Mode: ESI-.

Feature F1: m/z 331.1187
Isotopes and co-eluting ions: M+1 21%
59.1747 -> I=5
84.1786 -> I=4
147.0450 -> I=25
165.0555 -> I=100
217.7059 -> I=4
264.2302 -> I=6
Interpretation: The ion is C18H19O6-. Retention time: 7.0 min. CE 30.

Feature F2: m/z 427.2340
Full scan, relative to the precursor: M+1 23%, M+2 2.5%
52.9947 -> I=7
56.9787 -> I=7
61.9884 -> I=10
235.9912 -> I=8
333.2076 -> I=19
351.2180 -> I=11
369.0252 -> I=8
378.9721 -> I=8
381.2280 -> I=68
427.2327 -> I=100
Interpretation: Losses from the precursor: CH2O2 to 381.2280. Tentative formulas, best first: C22H35O8- 0.85. Retention time: 6.5 min. CE 30.

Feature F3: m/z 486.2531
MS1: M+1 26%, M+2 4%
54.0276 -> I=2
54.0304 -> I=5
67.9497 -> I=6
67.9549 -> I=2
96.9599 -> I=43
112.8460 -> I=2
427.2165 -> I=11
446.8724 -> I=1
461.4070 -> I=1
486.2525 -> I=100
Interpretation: Tentative formulas, best first: C24H40NO7S- 0.42. Retention time: 8.5 min. CE 30.

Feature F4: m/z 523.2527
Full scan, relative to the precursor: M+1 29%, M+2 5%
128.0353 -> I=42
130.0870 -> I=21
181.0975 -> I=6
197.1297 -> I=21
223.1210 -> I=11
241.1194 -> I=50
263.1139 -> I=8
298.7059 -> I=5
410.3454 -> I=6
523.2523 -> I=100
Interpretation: Unknown. Retention time: 6.7 min. CE 30.

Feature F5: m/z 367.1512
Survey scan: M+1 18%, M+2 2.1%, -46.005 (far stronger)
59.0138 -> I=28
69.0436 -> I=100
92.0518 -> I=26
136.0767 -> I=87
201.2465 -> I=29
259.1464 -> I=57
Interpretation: The ion is C17H23N2O7-. Another ion of the same compound would help confirm this. Retention time: 6.9 min. CE 30.

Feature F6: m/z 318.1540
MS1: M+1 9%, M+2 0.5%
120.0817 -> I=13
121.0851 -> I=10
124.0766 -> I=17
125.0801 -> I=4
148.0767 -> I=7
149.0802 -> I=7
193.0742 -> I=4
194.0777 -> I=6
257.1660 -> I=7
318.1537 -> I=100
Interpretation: Ion formula probably C17H21N2O4-. The selected precursor is its M+1 isotope peak. Retention time: 8.8 min. CE 30.

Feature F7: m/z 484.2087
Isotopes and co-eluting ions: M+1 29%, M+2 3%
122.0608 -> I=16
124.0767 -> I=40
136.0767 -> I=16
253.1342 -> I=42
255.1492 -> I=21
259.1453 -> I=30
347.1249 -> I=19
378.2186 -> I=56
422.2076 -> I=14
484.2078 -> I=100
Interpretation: Tentative formulas, best first: C25H30N3O7- 0.53. If right, neutral C25H31N3O7, [M-H]-. Retention time: 8.8 min. CE 30.

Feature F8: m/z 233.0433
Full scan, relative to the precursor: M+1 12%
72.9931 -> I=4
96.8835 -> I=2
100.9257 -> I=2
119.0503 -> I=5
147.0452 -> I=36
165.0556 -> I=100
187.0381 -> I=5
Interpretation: C10H10NaO5-; most likely C10H12O5 as [M+Na-2H]-. No structure assigned. Another ion of the same compound would help confirm this. Retention time: 6.9 min. CE 30.

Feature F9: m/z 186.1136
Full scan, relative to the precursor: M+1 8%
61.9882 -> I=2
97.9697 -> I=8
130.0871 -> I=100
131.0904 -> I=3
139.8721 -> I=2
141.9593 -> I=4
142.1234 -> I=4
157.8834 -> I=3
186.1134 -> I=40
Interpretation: C9H16NO3-; most likely C9H17NO3 as [M-H]-. No structure assigned. Likely class: Carboxylic acids and derivatives. This scan alone may not settle the call. Retention time: 7.6 min. CE 30.

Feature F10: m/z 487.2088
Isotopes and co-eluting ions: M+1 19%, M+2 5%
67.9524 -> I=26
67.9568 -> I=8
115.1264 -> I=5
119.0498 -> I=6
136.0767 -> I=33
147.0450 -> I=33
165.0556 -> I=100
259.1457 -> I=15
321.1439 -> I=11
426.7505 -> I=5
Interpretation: Tentative formulas, best first: C25H31N2O8- 0.73. If right, neutral C25H32N2O8, [M-H]-. Retention time: 6.9 min. CE 30.

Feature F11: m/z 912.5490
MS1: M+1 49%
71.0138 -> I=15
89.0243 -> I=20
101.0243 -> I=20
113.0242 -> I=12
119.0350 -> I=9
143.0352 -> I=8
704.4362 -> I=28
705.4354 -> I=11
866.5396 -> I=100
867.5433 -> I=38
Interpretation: Ion formula probably C51H78NO13-. Retention time: 9.1 min. CE 30.

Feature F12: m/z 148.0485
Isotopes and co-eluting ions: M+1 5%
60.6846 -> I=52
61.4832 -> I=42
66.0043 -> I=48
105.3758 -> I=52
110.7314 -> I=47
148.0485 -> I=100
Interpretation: Ion formula probably C9H7O2-. The selected precursor is its M+1 isotope peak. Retention time: 7.0 min. CE 30.

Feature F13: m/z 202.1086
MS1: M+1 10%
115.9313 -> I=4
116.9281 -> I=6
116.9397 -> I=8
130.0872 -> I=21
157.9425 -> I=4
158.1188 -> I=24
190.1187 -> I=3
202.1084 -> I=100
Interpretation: Losses from the precursor: CO2 to 158.1188. C9H16NO4-; most likely C9H17NO4 as [M-H]-. No structure assigned. Likely class: Carboxylic acids and derivatives. This scan alone may not settle the call. Retention time: 6.9 min. CE 30.
Ranked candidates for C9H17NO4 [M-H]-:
- N-Lactoyl-leucine (N-Lac-Leu), CC(C)CC(NC(=O)C(C)O)C(=O)O: 0.22
- N-Lactoyl-isoleucine (N-Lac-Ile), CCC(C)C(NC(=O)C(C)O)C(=O)O (in silico): 0.04
- none of these: 0.74

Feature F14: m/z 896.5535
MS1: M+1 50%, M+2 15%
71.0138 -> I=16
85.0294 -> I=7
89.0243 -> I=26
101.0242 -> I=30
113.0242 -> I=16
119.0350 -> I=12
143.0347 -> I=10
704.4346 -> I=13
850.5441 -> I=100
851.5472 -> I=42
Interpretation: Not annotated. Retention time: 9.2 min. CE 30.

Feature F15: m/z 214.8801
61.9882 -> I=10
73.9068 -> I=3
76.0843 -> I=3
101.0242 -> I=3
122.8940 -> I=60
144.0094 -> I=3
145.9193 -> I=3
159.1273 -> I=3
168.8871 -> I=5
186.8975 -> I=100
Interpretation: Likely inorganic or metal-containing ion. Retention time: 7.0 min. CE 30.

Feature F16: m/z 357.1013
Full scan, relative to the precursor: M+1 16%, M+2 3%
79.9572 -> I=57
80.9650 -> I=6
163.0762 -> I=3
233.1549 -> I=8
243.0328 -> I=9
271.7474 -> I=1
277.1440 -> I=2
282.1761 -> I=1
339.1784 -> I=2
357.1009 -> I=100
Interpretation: [M-H]- of C16H22O7S; best candidate, uncertain: Cc1c(C)c2c(c(C)c1OS(=O)(=O)O)CCC(C)(CCC(=O)O)O2. Retention time: 9.0 min. CE 30.
Ranked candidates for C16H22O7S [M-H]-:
- Cc1c(C)c2c(c(C)c1OS(=O)(=O)O)CCC(C)(CCC(=O)O)O2: 0.68
- Cc1c(C)c(OS(=O)(=O)O)c(C)c(CCC2(C)CCC(=O)O2)c1O: 0.09
- none of these: 0.23

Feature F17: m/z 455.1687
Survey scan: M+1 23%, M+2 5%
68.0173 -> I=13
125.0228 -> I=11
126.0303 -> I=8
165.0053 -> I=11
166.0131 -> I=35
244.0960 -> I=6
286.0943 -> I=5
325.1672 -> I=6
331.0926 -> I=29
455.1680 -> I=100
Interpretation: Unassigned. Retention time: 7.7 min. CE 30.

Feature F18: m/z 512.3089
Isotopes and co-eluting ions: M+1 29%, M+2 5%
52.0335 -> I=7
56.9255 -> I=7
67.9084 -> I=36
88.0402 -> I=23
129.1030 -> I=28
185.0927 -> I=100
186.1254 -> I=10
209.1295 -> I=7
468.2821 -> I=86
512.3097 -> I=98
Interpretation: Ion formula probably C24H42N5O7-. Retention time: 6.9 min. CE 30.
Ranked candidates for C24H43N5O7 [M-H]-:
- CCC(C)C(NC(=O)C(NC(=O)C(N)CC(C)C)C(C)O)C(=O)N1CCCC1C(=O)NC(C)C(=O)O (in silico): 0.10
- none of these: 0.90

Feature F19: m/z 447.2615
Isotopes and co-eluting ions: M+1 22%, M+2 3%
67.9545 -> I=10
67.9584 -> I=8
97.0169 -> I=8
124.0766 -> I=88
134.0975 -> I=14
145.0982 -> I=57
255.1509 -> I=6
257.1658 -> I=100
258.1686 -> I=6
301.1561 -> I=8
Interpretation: Tentative formulas, best first: C23H35N4O5- 0.52. If right, neutral C23H36N4O5, [M-H]-. Retention time: 6.9 min. CE 30.

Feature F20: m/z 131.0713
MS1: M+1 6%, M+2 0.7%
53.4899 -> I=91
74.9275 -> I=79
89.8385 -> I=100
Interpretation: The ion is C6H11O3-. This scan alone may not settle the call. Some main peaks are unassigned, so the spectrum may be mixed. Retention time: 7.6 min. CE 30.

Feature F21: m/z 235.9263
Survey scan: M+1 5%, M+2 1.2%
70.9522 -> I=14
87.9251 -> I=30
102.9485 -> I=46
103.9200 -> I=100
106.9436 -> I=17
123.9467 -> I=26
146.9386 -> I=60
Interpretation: Likely inorganic or metal-containing ion. Retention time: 9.0 min. CE 30.

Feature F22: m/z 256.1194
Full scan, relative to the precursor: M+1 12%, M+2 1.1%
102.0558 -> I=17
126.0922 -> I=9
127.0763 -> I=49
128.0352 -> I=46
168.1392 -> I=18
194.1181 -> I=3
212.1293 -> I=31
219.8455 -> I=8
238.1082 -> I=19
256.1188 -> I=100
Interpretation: Losses from the precursor: H2O to 238.1082, CO2 to 212.1293, C5H7NO3 to 127.0763. [M-H]- of C12H19NO5; best candidate, uncertain: 2-(cyclohexanecarbonylamino)pentanedioic acid, O=C(O)CCC(NC(=O)C1CCCCC1)C(=O)O. Likely class: Carboxylic acids and derivatives. Retention time: 7.2 min. CE 30.
Ranked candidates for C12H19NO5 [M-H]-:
- 2-(cyclohexanecarbonylamino)pentanedioic acid, O=C(O)CCC(NC(=O)C1CCCCC1)C(=O)O: 0.58
- 2-[[(E)-hept-2-enoyl]amino]pentanedioic acid, CCCCC=CC(=O)NC(CCC(=O)O)C(=O)O: 0.20
- 2-(2-methylhex-2-enoylamino)pentanedioic acid, CCCC=C(C)C(=O)NC(CCC(=O)O)C(=O)O: 0.05
- none of these: 0.17

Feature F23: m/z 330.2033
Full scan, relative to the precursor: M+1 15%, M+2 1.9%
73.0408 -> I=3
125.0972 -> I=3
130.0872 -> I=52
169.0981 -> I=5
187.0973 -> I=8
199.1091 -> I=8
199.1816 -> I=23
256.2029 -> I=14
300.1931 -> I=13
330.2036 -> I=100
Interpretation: Losses from the precursor: CH2O to 300.1931, C2H2O3 to 256.2029. Tentatively Ser-Leu-Ile, CCC(C)C(NC(=O)C(CC(C)C)NC(=O)C(N)CO)C(=O)O or a related isomer (C15H29N3O5, [M-H]-). Likely class: Carboxylic acids and derivatives. Retention time: 6.6 min. CE 30.
Ranked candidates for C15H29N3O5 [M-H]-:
- Ser-Leu-Leu, CC(C)CC(NC(=O)C(CC(C)C)NC(=O)C(N)CO)C(=O)O: 0.06
- Ser-Ile-Leu, CCC(C)C(NC(=O)C(N)CO)C(=O)NC(CC(C)C)C(=O)O: 0.05
- Ser-Ile-Ile, CCC(C)C(NC(=O)C(NC(=O)C(N)CO)C(C)CC)C(=O)O: 0.04
- Ser-Leu-Ile, CCC(C)C(NC(=O)C(CC(C)C)NC(=O)C(N)CO)C(=O)O: 0.04
- none of these: 0.81

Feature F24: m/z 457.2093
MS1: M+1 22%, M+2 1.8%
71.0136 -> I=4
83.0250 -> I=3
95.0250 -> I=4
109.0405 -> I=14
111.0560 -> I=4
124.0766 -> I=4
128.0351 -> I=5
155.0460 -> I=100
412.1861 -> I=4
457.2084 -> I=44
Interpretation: Ion formula probably C23H29N4O6-. Retention time: 8.2 min. CE 30.

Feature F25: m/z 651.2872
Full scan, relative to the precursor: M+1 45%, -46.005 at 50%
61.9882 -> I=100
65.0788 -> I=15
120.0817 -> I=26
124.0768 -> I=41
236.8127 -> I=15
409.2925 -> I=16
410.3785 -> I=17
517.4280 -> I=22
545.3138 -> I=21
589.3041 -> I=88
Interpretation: Unassigned. Retention time: 9.4 min. CE 30.

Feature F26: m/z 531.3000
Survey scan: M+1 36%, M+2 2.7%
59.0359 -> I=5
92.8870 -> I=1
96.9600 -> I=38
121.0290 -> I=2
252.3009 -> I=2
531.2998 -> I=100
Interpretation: Tentatively 5b-Cyprinol sulfate, CC(CCCC(CO)COS(=O)(=O)O)C1CCC2C3C(O)CC4CC(O)CCC4(C)C3CC(O)C12C or a related isomer (C27H48O8S, [M-H]-). Likely class: Steroids and steroid derivatives. Retention time: 9.4 min. CE 30.
Ranked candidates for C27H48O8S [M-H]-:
- 5b-Cyprinol sulfate, CC(CCCC(CO)COS(=O)(=O)O)C1CCC2C3C(O)CC4CC(O)CCC4(C)C3CC(O)C12C: 0.40
- CC(C)C(O)CCC(C)C1CC(OS(=O)(=O)O)C2C3CC(O)C4(O)CC(O)CCC4(C)C3CCC12C: 0.06
- CC(CCCC(CO)CO)C1CCC2C3C(O)CC4CC(OS(=O)(=O)O)CCC4(C)C3CC(O)C12C: 0.03
- none of these: 0.51

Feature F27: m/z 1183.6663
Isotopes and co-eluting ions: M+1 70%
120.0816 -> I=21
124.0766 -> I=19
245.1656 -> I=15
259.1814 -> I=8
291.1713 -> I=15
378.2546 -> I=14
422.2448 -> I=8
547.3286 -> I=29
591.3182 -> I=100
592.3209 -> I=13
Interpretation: Unknown. Retention time: 9.4 min. CE 30.

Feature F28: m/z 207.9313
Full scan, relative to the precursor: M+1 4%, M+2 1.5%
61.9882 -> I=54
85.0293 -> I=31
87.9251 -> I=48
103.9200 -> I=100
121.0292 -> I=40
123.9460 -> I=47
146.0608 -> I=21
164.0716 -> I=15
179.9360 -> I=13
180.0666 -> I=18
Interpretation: Likely inorganic or metal-containing ion. Retention time: 6.8 min. CE 30.

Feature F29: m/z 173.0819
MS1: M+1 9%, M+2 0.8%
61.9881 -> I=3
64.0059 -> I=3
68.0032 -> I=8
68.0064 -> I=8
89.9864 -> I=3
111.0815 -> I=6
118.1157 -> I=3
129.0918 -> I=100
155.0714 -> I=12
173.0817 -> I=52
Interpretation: Losses from the precursor: H2O to 155.0714, CO2 to 129.0918. Ion formula probably C8H13O4-. The call may need more than this one scan. Retention time: 8.3 min. CE 30.
Ranked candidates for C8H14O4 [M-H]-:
- Suberic acid, O=C(O)CCCCCCC(=O)O: 0.28
- none of these: 0.72

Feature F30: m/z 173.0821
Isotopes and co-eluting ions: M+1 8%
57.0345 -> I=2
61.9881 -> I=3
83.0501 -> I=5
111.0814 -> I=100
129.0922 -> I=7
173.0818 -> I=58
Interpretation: Likely Suberic acid, O=C(O)CCCCCCC(=O)O (C8H14O4, [M-H]-). Likely class: Fatty Acyls. Retention time: 6.8 min. CE 30.
Ranked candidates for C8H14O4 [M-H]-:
- Suberic acid, O=C(O)CCCCCCC(=O)O: 0.82
- none of these: 0.18

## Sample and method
Instrument: Thermo Scientific Q Exactive Plus
